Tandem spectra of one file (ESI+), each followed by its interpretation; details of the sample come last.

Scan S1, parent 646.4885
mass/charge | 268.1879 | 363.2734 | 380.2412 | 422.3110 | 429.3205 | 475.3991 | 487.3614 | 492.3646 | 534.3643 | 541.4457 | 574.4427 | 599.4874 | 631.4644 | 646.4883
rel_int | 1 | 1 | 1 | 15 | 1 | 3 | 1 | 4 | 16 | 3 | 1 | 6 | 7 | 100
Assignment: Ranked ion formulas (unconfirmed): C35H68NO9+ (95% of fragment height). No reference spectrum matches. Retention 24.6 min.

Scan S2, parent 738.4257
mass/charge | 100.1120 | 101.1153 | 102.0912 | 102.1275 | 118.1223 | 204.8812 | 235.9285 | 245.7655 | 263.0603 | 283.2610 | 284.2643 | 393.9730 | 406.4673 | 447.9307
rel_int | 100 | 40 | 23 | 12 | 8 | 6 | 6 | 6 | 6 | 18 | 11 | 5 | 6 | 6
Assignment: By mass alone: 118.1223 C6H16NO+, 102.1275 C6H16N+, 100.1120 C6H14N+. Formula: undetermined. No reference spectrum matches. Retention 24.0 min.

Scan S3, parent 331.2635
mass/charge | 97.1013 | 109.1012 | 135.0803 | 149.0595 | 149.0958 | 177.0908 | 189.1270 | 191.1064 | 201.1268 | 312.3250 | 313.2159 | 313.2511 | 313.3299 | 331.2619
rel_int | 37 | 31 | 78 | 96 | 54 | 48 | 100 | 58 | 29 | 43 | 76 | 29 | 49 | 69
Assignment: Best ion formula, uncertain: C22H35O2+. A better scan would help confirm this. Retention 24.6 min.
Structure candidates for C22H36O3 [M+H-H2O]+, most likely first: 12-O-Acetylphysacoztomatin, CC(=O)OC(CC1C(C)=CCC2C(C)(C)CCCC12C)C(C)=CCO (7%); C=C1CCC2C(C)(C)CCCC2(C)C1CC(O)C(C)=CCOC(C)=O (3%); other (90%)
Peak assignments: 97.1013 = C7H13+; 109.1012 = C8H13+; 135.0803 = C9H11O+; 149.0595 = C9H9O2+; 149.0958 = C10H13O+; 177.0908 = C11H13O2+; 189.1270 = C13H17O+; 191.1064 = C12H15O2+; 201.1268 = C14H17O+; 313.2511 = C22H33O+ loss of H2O; 331.2619 = C22H35O2+ precursor

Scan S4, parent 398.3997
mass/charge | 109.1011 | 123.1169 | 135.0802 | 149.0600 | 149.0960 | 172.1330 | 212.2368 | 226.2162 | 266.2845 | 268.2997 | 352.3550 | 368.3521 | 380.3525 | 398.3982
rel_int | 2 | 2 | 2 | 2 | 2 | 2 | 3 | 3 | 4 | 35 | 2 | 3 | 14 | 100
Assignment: Best ion formula, uncertain: C25H52NO2+. A better scan would help confirm this. Retention 24.6 min.
Peak assignments: 109.1011 = C8H13+; 123.1169 = C9H15+; 172.1330 = C9H18NO2+; 212.2368 = C14H30N+; 226.2162 = C14H28NO+; 266.2845 = C18H36N+; 268.2997 = C18H38N+; 368.3521 = C23H46NO2+ loss of C2H6; 398.3982 = C25H52NO2+ precursor

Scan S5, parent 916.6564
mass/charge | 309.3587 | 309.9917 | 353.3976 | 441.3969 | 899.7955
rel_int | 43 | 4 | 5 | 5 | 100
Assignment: Best ion formula, uncertain: C46H94NO16+. A better scan would help confirm this. Much of the strong signal is not assigned to this ion. Retention 23.8 min.

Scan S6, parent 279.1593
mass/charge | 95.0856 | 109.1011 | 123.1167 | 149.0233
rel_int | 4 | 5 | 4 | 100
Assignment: Ion C16H23O4+, likely [M+H]+ of C16H22O4; structure open. Likely class: Benzene and substituted derivatives. Retention 23.8 min.
Structure candidates for C16H22O4 [M+H]+, most likely first: Dibutyl phthalate, CCCCOC(=O)c1ccccc1C(=O)OCCCC (30%); Diisobutyl phthalate, CC(C)COC(=O)c1ccccc1C(=O)OCC(C)C (7%); MEHP, CCCCC(CC)COC(=O)c1ccccc1C(=O)O (5%); other (58%)
Peak assignments: 95.0856 = C7H11+; 109.1011 = C8H13+; 123.1167 = C9H15+; 149.0233 = C8H5O3+

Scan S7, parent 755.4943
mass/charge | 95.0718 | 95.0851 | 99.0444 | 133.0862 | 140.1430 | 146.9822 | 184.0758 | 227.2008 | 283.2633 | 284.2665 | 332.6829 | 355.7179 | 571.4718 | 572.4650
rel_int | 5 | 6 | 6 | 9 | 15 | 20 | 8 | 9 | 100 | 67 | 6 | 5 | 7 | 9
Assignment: By mass alone: 140.1430 C9H18N+, 133.0862 C6H13O3+, 99.0444 C5H7O2+, 95.0851 C7H11+. Formula: undetermined. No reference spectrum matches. Retention 23.6 min.

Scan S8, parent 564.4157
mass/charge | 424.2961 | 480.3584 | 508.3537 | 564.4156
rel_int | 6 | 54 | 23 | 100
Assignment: Best ion formula, uncertain: C35H54N3O3+. Retention 24.4 min.
Peak assignments: 424.2961 = C26H38N3O2+; 480.3584 = C30H46N3O2+ loss of C5H8O; 508.3537 = C31H46N3O3+ loss of C4H8; 564.4156 = C35H54N3O3+ precursor

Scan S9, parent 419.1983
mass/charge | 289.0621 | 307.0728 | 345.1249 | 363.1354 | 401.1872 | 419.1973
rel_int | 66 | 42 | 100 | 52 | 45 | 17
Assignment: Best ion formula, uncertain: C23H32O5P+. Retention 24.3 min.
Peak assignments: 289.0621 = C15H14O4P+; 307.0728 = C15H16O5P+; 345.1249 = C19H22O4P+ loss of C4H10O; 363.1354 = C19H24O5P+ loss of C4H8; 401.1872 = C23H30O4P+ loss of H2O; 419.1973 = C23H32O5P+ precursor

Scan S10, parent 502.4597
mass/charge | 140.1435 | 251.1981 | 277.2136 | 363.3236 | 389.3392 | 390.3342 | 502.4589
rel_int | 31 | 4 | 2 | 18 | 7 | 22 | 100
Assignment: Ranked ion formulas (unconfirmed): C33H60NO2+ (84% of fragment height). If right, neutral C33H59NO2, [M+H]+. Assuming C33H60NO2+: fragments: 390.3342 C25H44NO2+, 389.3392 C26H45O2+, 363.3236 C24H43O2+, 140.1435 C9H18N+. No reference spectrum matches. Retention 23.8 min.

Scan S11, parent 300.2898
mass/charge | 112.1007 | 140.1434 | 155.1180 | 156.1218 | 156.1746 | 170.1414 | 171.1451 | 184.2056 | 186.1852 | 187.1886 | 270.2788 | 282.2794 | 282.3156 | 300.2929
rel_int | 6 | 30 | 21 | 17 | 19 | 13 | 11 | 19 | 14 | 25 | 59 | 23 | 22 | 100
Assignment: Ion C18H38NO2+, likely [M+H]+ of C18H37NO2; structure open. Retention 24.4 min.
Peak assignments: 140.1434 = C9H18N+; 156.1746 = C10H22N+; 184.2056 = C12H26N+; 186.1852 = C11H24NO+; 270.2788 = C17H36NO+ loss of CH2O; 282.2794 = C18H36NO+ loss of H2O; 300.2929 = C18H38NO2+ precursor

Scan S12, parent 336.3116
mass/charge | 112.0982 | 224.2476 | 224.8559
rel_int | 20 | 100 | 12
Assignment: Ion formula C19H38N5+; adduct and structure open. A better scan would help confirm this. Much of the strong signal is not assigned to this ion. Retention 24.0 min.

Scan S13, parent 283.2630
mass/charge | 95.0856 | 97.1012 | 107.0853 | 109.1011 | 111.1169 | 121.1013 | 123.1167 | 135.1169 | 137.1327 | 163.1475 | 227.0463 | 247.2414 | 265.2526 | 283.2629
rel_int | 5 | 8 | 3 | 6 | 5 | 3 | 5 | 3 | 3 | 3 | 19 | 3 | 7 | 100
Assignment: Ion C18H35O2+, likely [M+H]+ of C18H34O2; structure open. Retention 24.2 min.
Peak assignments: 95.0856 = C7H11+; 97.1012 = C7H13+; 107.0853 = C8H11+; 109.1011 = C8H13+; 111.1169 = C8H15+; 121.1013 = C9H13+; 123.1167 = C9H15+; 135.1169 = C10H15+; 137.1327 = C10H17+; 247.2414 = C18H31+ loss of 2 H2O; 265.2526 = C18H33O+ loss of H2O; 283.2629 = C18H35O2+ precursor

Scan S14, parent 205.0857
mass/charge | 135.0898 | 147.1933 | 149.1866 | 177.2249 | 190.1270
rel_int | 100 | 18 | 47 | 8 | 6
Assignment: Ion formula C12H13O3+; adduct and structure open. A better scan would help confirm this. Much of the strong signal is not assigned to this ion. Retention 23.7 min.

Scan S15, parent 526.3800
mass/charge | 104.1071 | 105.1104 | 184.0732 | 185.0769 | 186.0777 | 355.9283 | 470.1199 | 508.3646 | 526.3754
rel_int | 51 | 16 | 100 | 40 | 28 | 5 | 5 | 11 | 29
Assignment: Best ion formula, uncertain: C26H55NO7P+. What was isolated is the M+2 isotope of that ion. Retention 24.6 min.

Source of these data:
Source: Homo sapiens
Instrument: LTQ Orbitrap Velos
Study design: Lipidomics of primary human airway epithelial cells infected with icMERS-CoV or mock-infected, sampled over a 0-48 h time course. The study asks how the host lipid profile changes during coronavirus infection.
Run details: material: primary human airway epithelial cells; time: 24 h; treatment: icMERS-CoV infection; method: lipidomics LC-MS/MS positive mode, HSS T3 column, LTQ Orbitrap Velos
Title: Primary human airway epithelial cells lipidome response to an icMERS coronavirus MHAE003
